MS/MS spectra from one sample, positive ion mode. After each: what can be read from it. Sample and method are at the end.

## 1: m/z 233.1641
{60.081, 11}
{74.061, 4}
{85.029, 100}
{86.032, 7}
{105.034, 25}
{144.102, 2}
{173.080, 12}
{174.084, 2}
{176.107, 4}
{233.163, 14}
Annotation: Ion formula C14H21N2O+; adduct and structure open. This scan alone may not settle the call. Some main peaks are unassigned, so the spectrum may be mixed. Eluted at 1.6 min.

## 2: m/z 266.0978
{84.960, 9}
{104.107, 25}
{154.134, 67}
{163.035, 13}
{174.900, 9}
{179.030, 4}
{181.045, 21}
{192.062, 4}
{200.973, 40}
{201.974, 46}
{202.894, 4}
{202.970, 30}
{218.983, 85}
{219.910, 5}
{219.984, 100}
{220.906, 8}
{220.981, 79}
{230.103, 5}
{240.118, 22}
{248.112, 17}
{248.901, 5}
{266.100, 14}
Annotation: No confident match or formula. Eluted at 1.2 min.

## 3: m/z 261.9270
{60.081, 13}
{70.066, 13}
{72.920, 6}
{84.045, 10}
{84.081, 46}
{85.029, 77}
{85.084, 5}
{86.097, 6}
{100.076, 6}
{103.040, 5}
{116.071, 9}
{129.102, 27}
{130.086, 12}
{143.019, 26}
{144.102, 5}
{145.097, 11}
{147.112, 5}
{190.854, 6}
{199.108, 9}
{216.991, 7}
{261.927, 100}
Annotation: Small ions: 60.081 C3H10N+. Eluted at 1.4 min.

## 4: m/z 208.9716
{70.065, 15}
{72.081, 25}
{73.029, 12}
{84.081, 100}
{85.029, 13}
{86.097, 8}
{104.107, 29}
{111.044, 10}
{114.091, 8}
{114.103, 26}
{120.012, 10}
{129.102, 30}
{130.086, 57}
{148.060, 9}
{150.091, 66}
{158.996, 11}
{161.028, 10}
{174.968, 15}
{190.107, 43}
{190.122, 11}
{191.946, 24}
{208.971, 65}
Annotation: Losses from the precursor: NH3 to 191.946. Eluted at 1.4 min.

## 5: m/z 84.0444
{56.050, 23} <C3H6N+ (loss of CO)>
{72.028, 3}
{84.045, 100} <precursor>
Annotation: Likely formula C4H5NO ([M+H]+, ion C4H6NO+). This scan alone may not settle the call. (p = 0.75). Eluted at 1.4 min.

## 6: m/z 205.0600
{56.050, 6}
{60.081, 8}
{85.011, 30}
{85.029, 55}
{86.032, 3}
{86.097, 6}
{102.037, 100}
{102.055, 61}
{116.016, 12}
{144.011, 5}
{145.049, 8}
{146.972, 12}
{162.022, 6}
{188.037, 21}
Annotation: Small ions: 102.055 C4H8NO2+, 85.029 C4H5O2+, 56.050 C3H6N+. Possible markers: 85.029 (the acylcarnitine marker). Eluted at 1.5 min.

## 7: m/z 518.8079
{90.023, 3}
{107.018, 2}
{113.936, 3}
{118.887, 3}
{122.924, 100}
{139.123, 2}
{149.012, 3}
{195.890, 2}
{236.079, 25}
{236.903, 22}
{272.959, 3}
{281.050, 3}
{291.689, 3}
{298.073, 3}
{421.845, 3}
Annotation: Likely inorganic or metal-containing ion. (p = 0.80). Eluted at 1.2 min.

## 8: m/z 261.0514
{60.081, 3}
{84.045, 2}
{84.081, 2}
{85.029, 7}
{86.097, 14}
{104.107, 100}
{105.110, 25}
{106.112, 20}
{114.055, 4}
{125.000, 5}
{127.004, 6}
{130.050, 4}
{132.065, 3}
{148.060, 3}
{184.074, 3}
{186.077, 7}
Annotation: Small ions: 85.029 C4H5O2+. Eluted at 1.5 min.

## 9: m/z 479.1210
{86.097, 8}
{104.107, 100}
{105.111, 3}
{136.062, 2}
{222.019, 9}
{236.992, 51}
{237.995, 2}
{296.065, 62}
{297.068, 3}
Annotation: Small ions: 104.107 C5H14NO+, 86.097 C5H12N+. Possible markers: 104.107 (choline). Eluted at 1.5 min.

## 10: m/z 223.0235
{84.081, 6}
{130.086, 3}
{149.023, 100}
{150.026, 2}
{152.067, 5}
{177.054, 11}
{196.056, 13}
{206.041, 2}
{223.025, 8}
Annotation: Losses from the precursor: C2H2O3 to 149.023. Formula candidates: C10H7O6+ (29% of fragment height). Eluted at 1.3 min.

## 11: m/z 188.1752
{58.066, 8} <C3H8N+>
{60.081, 11} <C3H10N+>
{72.081, 9} <C4H10N+>
{84.045, 41} <C4H6NO+>
{84.081, 32} <C5H10N+>
{100.076, 14} <C5H10NO+ (loss of C4H12N2)>
{102.055, 19}
{113.963, 10}
{114.091, 23} <C6H12NO+ (loss of C3H10N2)>
{117.102, 19} <C5H13N2O+ (loss of C4H9N)>
{130.050, 13}
{130.086, 28}
{142.034, 16}
{144.113, 17} <C6H14N3O+ (loss of C3H8)>
{147.050, 21}
{156.107, 14}
{165.112, 22}
{169.097, 14}
{170.066, 11}
{171.149, 65} <C9H19N2O+ (loss of NH3)>
{183.149, 25}
{188.175, 100} <precursor>
Annotation: Likely formula C9H21N3O ([M+H]+, ion C9H22N3O+). (p = 0.77). Eluted at 1.2 min.

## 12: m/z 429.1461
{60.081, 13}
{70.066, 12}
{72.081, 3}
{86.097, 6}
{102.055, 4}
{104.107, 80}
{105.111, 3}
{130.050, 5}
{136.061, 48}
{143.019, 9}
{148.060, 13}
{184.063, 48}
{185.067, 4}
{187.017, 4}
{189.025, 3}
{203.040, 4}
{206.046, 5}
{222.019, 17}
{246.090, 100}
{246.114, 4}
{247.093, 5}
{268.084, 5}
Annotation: Small ions: 104.107 C5H14NO+, 86.097 C5H12N+, 70.066 C4H8N+, 60.081 C3H10N+. Possible markers: 104.107 (choline). Eluted at 1.6 min.

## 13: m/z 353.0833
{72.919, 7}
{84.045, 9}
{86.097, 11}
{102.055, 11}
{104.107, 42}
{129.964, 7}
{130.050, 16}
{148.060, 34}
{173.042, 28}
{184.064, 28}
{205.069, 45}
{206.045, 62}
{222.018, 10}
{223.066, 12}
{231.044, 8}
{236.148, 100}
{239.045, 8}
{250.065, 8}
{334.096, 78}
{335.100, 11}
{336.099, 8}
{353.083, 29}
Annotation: Small ions: 130.050 C5H8NO3+, 104.107 C5H14NO+, 102.055 C4H8NO2+, 86.097 C5H12N+, 84.045 C4H6NO+. Possible markers: 104.107 (choline). Eluted at 1.5 min.

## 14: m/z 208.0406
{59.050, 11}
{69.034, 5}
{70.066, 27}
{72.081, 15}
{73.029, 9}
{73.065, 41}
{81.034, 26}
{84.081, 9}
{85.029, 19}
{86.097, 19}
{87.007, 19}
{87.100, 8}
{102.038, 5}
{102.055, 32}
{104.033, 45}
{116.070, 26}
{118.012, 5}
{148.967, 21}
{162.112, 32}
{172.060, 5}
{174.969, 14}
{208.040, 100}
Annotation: Losses from the precursor: C3H9N to 148.967. Small ions: 102.055 C4H8NO2+, 85.029 C4H5O2+, 73.065 C4H9O+, 73.029 C3H5O2+, 72.081 C4H10N+, 70.066 C4H8N+, 69.034 C4H5O+, 59.050 C3H7O+. Possible markers: 70.066 (proline immonium). Eluted at 1.5 min.

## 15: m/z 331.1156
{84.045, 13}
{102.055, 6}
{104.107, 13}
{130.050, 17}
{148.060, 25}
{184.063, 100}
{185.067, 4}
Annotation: Small ions: 130.050 C5H8NO3+, 104.107 C5H14NO+, 102.055 C4H8NO2+, 84.045 C4H6NO+. Eluted at 1.5 min.

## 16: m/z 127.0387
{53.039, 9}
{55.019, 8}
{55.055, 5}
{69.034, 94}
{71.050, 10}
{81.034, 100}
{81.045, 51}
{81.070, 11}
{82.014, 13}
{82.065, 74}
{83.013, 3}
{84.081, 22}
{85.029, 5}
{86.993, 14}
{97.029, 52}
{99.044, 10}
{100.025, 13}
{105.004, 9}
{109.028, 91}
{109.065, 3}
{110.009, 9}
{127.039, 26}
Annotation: Losses from the precursor: H2O to 109.028, CO to 99.044, CH2O to 97.029, CH2O2 to 81.034. Small ions: 109.028 C6H5O2+, 99.044 C5H7O2+, 97.029 C5H5O2+, 85.029 C4H5O2+, 81.045 C4H5N2+, 81.034 C5H5O+, 71.050 C4H7O+, 69.034 C4H5O+, 55.055 C4H7+, 55.019 C3H3O+, 53.039 C4H5+. Eluted at 1.5 min.

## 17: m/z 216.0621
{62.061, 41} <C2H8NO+>
{69.070, 54} <C5H9+>
{70.066, 60} <C4H8N+>
{72.081, 100} <C4H10N+>
{84.045, 29} <C4H6NO+>
{84.081, 11} <C5H10N+>
{88.076, 72} <C4H10NO+>
{98.984, 13} <H4O4P+>
{100.051, 31}
{104.107, 43} <C5H14NO+>
{109.101, 14}
{111.044, 31}
{111.117, 31}
{116.071, 49} <C5H10NO2+ (loss of H5O4P)>
{127.112, 13}
{130.086, 32}
{154.086, 13}
{155.071, 40}
{169.096, 13}
{170.075, 15}
{170.092, 30}
{173.080, 52}
Annotation: [M+H]+ of C5H14NO6P, probably glycerol-3-phosphoethanolamine, NCCOP(=O)(O)OCC(O)CO. This scan alone may not settle the call. (p = 0.78). Eluted at 1.6 min.
Candidates for C5H14NO6P [M+H]+, with the chance of each: glycerol-3-phosphoethanolamine, NCCOP(=O)(O)OCC(O)CO: 0.78; none of these: 0.22

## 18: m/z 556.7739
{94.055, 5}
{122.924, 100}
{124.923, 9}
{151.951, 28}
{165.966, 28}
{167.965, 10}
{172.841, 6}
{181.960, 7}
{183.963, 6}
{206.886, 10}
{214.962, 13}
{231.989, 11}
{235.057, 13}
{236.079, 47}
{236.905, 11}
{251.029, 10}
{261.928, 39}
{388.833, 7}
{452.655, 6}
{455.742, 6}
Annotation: Likely inorganic or metal-containing ion. (p = 0.65). Eluted at 1.4 min.

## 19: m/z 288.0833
{60.045, 10} <C2H6NO+>
{70.066, 2}
{72.081, 3}
{86.097, 3}
{88.040, 3}
{104.107, 100} <C5H14NO+>
{105.110, 7}
{106.050, 19} <C3H8NO3+>
{119.085, 6} <C9H11+>
{143.118, 3}
{184.063, 35}
{242.059, 2}
Annotation: [M+K]+ of C10H19NO6; best candidate, uncertain: CCOC1OC(CO)C(O)C(O)C1NC(C)=O. Class: Organooxygen compounds. This ion alone may not settle the call. (p = 0.56). Eluted at 1.6 min.

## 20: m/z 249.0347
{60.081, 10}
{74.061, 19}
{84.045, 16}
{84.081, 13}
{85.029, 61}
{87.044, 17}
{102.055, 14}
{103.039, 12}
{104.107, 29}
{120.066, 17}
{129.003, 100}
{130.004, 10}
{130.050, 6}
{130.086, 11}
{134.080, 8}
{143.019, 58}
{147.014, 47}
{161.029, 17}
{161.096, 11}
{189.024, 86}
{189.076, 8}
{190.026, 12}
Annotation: Small ions: 84.045 C4H6NO+. Possible markers: 84.045 (glutamate or glutamine fragment). Eluted at 1.5 min.

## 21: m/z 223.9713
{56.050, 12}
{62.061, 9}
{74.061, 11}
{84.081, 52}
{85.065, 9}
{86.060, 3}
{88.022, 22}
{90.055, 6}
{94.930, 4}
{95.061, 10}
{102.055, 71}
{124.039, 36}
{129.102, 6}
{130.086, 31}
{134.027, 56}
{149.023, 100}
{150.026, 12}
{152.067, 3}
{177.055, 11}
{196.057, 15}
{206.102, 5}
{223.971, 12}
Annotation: No annotation. Eluted at 1.4 min.

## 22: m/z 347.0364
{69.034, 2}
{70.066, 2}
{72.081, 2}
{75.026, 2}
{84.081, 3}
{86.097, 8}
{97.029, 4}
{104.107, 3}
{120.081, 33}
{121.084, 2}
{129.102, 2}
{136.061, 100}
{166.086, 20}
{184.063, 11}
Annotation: Small ions: 120.081 C8H10N+, 86.097 C5H12N+. Possible markers: 120.081 (phenylalanine immonium). Eluted at 1.6 min.

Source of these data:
Listed for the study as a whole: Bacteria, Fungi
Acquired on: Q Exactive Plus
Sample: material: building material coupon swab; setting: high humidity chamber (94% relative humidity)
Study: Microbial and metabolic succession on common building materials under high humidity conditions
